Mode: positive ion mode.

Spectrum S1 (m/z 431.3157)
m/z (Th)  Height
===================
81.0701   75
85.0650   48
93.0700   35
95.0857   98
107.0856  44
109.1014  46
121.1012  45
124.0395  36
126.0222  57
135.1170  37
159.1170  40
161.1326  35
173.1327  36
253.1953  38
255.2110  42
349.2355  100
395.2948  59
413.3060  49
Composition C27H43O4+; not identified further. Estimated probability 0.96. It comes off at 4.0 min.
Annotated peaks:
  81.0701 = C6H9+
  85.0650 = C5H9O+
  93.0700 = C7H9+
  95.0857 = C7H11+
  107.0856 = C8H11+
  109.1014 = C8H13+
  135.1170 = C10H15+
  159.1170 = C12H15+
  161.1326 = C12H17+
  173.1327 = C13H17+
  253.1953 = C19H25+
  255.2110 = C19H27+
  395.2948 = C27H39O2+
  413.3060 = C27H41O3+

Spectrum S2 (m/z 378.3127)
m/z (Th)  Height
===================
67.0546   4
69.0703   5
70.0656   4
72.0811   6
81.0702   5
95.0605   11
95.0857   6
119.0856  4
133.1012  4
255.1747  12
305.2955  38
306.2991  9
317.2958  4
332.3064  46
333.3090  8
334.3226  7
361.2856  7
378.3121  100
Likely formula C22H39N3O2 ([M+H]+, ion C22H40N3O2+). Estimated probability 0.80. It comes off at 4.3 min.
Annotated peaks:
  67.0546 = C5H7+
  69.0703 = C5H9+
  70.0656 = C4H8N+
  72.0811 = C4H10N+
  81.0702 = C6H9+
  95.0605 = C5H7N2+
  95.0857 = C7H11+
  119.0856 = C9H11+
  133.1012 = C10H13+
  305.2955 = C20H37N2+
  317.2958 = C21H37N2+
  332.3064 = C21H38N3+
  334.3226 = C21H40N3+
  361.2856 = C22H37N2O2+
  378.3121 = C22H40N3O2+ (precursor)

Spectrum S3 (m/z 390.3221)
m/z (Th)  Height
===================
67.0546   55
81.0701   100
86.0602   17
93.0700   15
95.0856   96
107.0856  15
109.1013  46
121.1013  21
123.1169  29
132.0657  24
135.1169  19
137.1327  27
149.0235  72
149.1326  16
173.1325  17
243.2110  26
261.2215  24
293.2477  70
Tentative composition C21H44NO5+. Estimated probability 0.69. It comes off at 4.7 min.
Annotated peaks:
  67.0546 = C5H7+
  81.0701 = C6H9+
  93.0700 = C7H9+
  95.0856 = C7H11+
  107.0856 = C8H11+
  109.1013 = C8H13+
  123.1169 = C9H15+
  135.1169 = C10H15+
  137.1327 = C10H17+
  149.1326 = C11H17+
  173.1325 = C13H17+
  243.2110 = C18H27+
  261.2215 = C18H29O+
  293.2477 = C19H33O2+

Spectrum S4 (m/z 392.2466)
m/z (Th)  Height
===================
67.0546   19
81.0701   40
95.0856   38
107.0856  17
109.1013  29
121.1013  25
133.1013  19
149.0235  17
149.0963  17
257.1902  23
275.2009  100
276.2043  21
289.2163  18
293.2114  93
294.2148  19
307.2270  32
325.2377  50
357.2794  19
Likely formula C19H34O5S ([M+NH4]+, ion C19H38NO5S+). This scan alone may not settle the call. Estimated probability 0.71. It comes off at 4.8 min.
Annotated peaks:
  67.0546 = C5H7+
  81.0701 = C6H9+
  95.0856 = C7H11+
  107.0856 = C8H11+
  109.1013 = C8H13+
  133.1013 = C10H13+
  149.0235 = C8H5O3+
  149.0963 = C10H13O+
  257.1902 = C18H25O+
  275.2009 = C18H27O2+
  289.2163 = C19H29O2+
  293.2114 = C18H29O3+
  307.2270 = C19H31O3+
  325.2377 = C19H33O4+

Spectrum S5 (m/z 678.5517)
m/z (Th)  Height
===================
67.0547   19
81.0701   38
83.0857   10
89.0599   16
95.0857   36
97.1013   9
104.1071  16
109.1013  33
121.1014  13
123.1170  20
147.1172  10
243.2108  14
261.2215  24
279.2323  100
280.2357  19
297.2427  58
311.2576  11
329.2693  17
Likely formula C37H72O9 ([M+NH4]+, ion C37H76NO9+). Estimated probability 0.86. It comes off at 5.2 min.
Annotated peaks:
  67.0547 = C5H7+
  81.0701 = C6H9+
  83.0857 = C6H11+
  95.0857 = C7H11+
  97.1013 = C7H13+
  109.1013 = C8H13+
  123.1170 = C9H15+
  147.1172 = C11H15+
  243.2108 = C18H27+
  261.2215 = C18H29O+
  279.2323 = C18H31O2+
  297.2427 = C18H33O3+
  311.2576 = C19H35O3+
  329.2693 = C19H37O4+

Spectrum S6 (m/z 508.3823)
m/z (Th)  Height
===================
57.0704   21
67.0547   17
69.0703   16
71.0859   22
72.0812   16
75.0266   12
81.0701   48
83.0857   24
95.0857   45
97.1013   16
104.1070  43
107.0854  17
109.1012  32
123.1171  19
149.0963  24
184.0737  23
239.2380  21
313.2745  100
Ranked ion formulas (unconfirmed): C30H54NO3S+ (score 0.80, explains 95%). The first would be C30H53NO3S as [M+H]+. Assuming C30H54NO3S+: fragments: 313.2745 C19H37O3+, 239.2380 C16H31O+, 149.0963 C10H13O+, 123.1171 C9H15+, 109.1012 C8H13+, 107.0854 C8H11+, 104.1070 C5H14NO+, 97.1013 C7H13+, 95.0857 C7H11+, 83.0857 C6H11+, 81.0701 C6H9+, 75.0266 C3H7S+, 72.0812 C4H10N+, 71.0859 C5H11+, 69.0703 C5H9+, 67.0547 C5H7+, 57.0704 C4H9+. It comes off at 5.6 min.

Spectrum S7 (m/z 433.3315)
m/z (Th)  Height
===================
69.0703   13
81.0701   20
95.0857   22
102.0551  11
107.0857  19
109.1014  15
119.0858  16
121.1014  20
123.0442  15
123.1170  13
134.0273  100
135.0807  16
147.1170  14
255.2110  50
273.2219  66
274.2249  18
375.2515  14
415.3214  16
Likely formula C27H44O4 ([M+H]+, ion C27H45O4+). Estimated probability 0.97. It comes off at 5.6 min.
Annotated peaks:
  69.0703 = C5H9+
  81.0701 = C6H9+
  95.0857 = C7H11+
  107.0857 = C8H11+
  109.1014 = C8H13+
  119.0858 = C9H11+
  123.0442 = C7H7O2+
  123.1170 = C9H15+
  135.0807 = C9H11O+
  147.1170 = C11H15+
  255.2110 = C19H27+
  273.2219 = C19H29O+
  415.3214 = C27H43O3+
Structure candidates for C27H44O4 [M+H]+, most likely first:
  CC1COC(C2(O)OC3CC4C5CCC6CC(O)CCC6(C)C5CCC4(C)C3C2C)C1, p=0.06
  Barbourgenin, CC1C2C(CC3C4CCC5CC(O)CCC5(C)C4CCC32C)OC12CCC(CO)CO2, p=0.03
  CC1COC2(OC3CC4C5CCC6CC(O)CCC6(C)C5CCC4(C)C3C2C)C(O)C1, p=0.03
  something else, p=0.88

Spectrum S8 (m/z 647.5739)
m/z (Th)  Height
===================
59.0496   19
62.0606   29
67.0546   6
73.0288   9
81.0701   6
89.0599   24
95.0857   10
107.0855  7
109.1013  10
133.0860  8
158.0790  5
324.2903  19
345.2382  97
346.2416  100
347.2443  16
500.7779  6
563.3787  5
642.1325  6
Tentative composition C40H75N2O4+. It comes off at 5.8 min.

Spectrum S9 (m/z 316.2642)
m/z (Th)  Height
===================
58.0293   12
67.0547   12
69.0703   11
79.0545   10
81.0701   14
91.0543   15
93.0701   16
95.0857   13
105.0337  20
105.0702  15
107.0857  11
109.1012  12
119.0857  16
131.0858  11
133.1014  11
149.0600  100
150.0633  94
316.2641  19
Fragments with one fitting formula: 133.1014 C10H13+, 131.0858 C10H11+, 119.0857 C9H11+, 109.1012 C8H13+, 107.0857 C8H11+, 105.0702 C8H9+, 95.0857 C7H11+, 93.0701 C7H9+, 91.0543 C7H7+, 81.0701 C6H9+, 79.0545 C6H7+, 69.0703 C5H9+, 67.0547 C5H7+, 58.0293 C2H4NO+. It comes off at 5.9 min.

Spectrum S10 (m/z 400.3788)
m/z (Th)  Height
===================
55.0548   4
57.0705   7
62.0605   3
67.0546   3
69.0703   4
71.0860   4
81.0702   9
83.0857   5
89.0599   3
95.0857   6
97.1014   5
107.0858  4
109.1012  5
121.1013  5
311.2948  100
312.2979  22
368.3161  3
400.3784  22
Likely formula C24H50NO3 ([M]+, ion C24H50NO3+). Estimated probability 0.77. It comes off at 6.0 min.
Annotated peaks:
  55.0548 = C4H7+
  57.0705 = C4H9+
  81.0702 = C6H9+
  83.0857 = C6H11+
  95.0857 = C7H11+
  97.1014 = C7H13+
  107.0858 = C8H11+
  109.1012 = C8H13+
  311.2948 = C20H39O2+
  400.3784 = C24H50NO3+ (precursor)
Structure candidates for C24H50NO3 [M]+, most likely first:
  2-hydroxyethyl-dimethyl-(2-octadecanoyloxyethyl)azanium, CCCCCCCCCCCCCCCCCC(=O)OCC[N+](C)(C)CCO, p=0.46
  something else, p=0.54

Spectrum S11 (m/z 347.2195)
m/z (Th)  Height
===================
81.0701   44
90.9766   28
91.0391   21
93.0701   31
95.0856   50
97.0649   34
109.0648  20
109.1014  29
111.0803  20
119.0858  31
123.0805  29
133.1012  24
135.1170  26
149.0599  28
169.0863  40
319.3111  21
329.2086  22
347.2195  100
Likely formula C19H32O4 ([M+Na]+, ion C19H32NaO4+). This scan alone may not settle the call. Estimated probability 0.75. It comes off at 6.1 min.
Annotated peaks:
  81.0701 = C6H9+
  91.0391 = C3H7O3+
  93.0701 = C7H9+
  95.0856 = C7H11+
  97.0649 = C6H9O+
  109.0648 = C7H9O+
  109.1014 = C8H13+
  111.0803 = C7H11O+
  119.0858 = C9H11+
  123.0805 = C8H11O+
  133.1012 = C10H13+
  135.1170 = C10H15+
  149.0599 = C9H9O2+
  169.0863 = C9H13O3+
  329.2086 = C19H30NaO3+
  347.2195 = C19H32NaO4+ (precursor)

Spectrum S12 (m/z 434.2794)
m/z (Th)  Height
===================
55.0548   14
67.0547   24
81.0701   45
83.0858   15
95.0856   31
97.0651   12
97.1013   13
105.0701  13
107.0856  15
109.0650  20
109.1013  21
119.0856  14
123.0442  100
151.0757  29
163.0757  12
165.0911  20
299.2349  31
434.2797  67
Fragments with one fitting formula: 151.0757 C9H11O2+, 123.0442 C7H7O2+, 119.0856 C9H11+, 109.1013 C8H13+, 109.0650 C7H9O+, 107.0856 C8H11+, 105.0701 C8H9+, 97.1013 C7H13+, 97.0651 C6H9O+, 95.0856 C7H11+, 83.0858 C6H11+, 81.0701 C6H9+, 67.0547 C5H7+. It comes off at 6.2 min.

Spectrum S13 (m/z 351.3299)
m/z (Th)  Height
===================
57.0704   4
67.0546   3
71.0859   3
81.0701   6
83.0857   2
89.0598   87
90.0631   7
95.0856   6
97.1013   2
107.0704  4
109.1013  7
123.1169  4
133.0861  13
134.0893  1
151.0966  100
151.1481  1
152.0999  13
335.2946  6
Tentative composition C19H44NO4+. What was isolated is the M+1 isotope of that ion. Estimated probability 0.68. It comes off at 6.2 min.

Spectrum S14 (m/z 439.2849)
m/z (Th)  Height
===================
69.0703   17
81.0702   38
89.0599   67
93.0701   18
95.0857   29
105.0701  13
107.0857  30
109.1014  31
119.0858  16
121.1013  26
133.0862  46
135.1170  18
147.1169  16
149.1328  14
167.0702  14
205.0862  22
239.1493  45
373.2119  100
Tentative composition C28H39O4+. The call may need more than this one scan. Estimated probability 0.58. It comes off at 6.4 min.
Annotated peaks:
  69.0703 = C5H9+
  81.0702 = C6H9+
  93.0701 = C7H9+
  95.0857 = C7H11+
  105.0701 = C8H9+
  107.0857 = C8H11+
  109.1014 = C8H13+
  119.0858 = C9H11+
  135.1170 = C10H15+
  147.1169 = C11H15+
  149.1328 = C11H17+
  167.0702 = C9H11O3+
  205.0862 = C12H13O3+

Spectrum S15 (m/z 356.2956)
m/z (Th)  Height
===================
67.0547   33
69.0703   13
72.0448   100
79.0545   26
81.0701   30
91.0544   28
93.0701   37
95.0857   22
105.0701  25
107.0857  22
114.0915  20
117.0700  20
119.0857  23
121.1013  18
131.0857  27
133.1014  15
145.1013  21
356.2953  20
Tentatively the lipid FA 22:6 amide of dimethylamine (C24H37NO, [M+H]+). Estimated probability 0.57. It comes off at 6.6 min.
Annotated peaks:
  67.0547 = C5H7+
  69.0703 = C5H9+
  72.0448 = C3H6NO+
  79.0545 = C6H7+
  81.0701 = C6H9+
  91.0544 = C7H7+
  93.0701 = C7H9+
  95.0857 = C7H11+
  105.0701 = C8H9+
  107.0857 = C8H11+
  114.0915 = C6H12NO+
  117.0700 = C9H9+
  119.0857 = C9H11+
  131.0857 = C10H11+
  133.1014 = C10H13+
  145.1013 = C11H13+
  356.2953 = C24H38NO+ (precursor)

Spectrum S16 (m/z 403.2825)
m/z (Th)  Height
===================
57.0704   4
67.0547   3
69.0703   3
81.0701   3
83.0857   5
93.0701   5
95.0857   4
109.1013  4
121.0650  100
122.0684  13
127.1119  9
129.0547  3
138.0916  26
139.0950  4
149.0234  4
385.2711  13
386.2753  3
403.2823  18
Neutral losses: H2O to 385.2711. Fragments with one fitting formula: 138.0916 C8H12NO+, 127.1119 C8H15O+, 121.0650 C8H9O+, 93.0701 C7H9+. Ranked ion formulas (unconfirmed): C23H40NaO4+ (score 0.18, explains 74%). It comes off at 6.6 min.

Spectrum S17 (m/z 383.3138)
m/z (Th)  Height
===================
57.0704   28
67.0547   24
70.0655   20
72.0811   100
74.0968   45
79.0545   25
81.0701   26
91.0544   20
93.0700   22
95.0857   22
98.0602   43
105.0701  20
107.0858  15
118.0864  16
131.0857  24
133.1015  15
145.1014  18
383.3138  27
Fragments with one fitting formula: 145.1014 C11H13+, 133.1015 C10H13+, 131.0857 C10H11+, 118.0864 C5H12NO2+, 107.0858 C8H11+, 105.0701 C8H9+, 98.0602 C5H8NO+, 95.0857 C7H11+, 93.0700 C7H9+, 91.0544 C7H7+, 81.0701 C6H9+, 79.0545 C6H7+, 74.0968 C4H12N+, 72.0811 C4H10N+, 70.0655 C4H8N+, 67.0547 C5H7+, 57.0704 C4H9+. It comes off at 6.7 min.

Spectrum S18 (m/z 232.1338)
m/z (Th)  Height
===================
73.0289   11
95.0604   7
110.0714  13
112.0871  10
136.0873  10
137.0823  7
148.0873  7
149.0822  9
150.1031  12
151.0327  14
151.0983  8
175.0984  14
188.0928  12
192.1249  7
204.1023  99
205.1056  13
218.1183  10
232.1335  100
Tentative composition C14H18NO2+. Estimated probability 0.55. It comes off at 7.2 min.
Annotated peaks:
  73.0289 = C3H5O2+
  150.1031 = C10H14O+•
  204.1023 = C12H14NO2+
  218.1183 = C13H16NO2+
  232.1335 = C14H18NO2+ (precursor)

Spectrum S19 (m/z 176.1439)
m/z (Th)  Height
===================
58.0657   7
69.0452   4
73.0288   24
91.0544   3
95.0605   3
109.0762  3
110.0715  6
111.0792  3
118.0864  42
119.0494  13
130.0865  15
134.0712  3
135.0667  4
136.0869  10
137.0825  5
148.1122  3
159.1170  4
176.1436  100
Tentative composition C12H18N+. This ion alone may not settle the call. It comes off at 8.2 min.

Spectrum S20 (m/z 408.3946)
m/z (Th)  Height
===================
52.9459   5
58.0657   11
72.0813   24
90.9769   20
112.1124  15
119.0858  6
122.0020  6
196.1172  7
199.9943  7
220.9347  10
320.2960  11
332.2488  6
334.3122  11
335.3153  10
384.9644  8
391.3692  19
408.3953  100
Likely the lipid FA 18:2 amide of spermidine (C25H49N3O, [M+H]+). It comes off at 8.4 min.

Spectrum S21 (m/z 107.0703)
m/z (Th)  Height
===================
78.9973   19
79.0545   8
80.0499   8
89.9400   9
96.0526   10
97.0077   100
Composition C4H11O3+; not identified further. Some main peaks are unassigned, so the spectrum may be mixed. It comes off at 10.0 min.

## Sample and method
Species: Mus musculus
Instrument: Q Exactive
Preparation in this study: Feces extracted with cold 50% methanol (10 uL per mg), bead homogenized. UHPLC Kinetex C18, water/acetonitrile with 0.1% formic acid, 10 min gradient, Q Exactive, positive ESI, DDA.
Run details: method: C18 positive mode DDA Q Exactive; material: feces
Project: Maternal Infant Mouse Antibiotics
Keywords: antibiotics, milk
MassIVE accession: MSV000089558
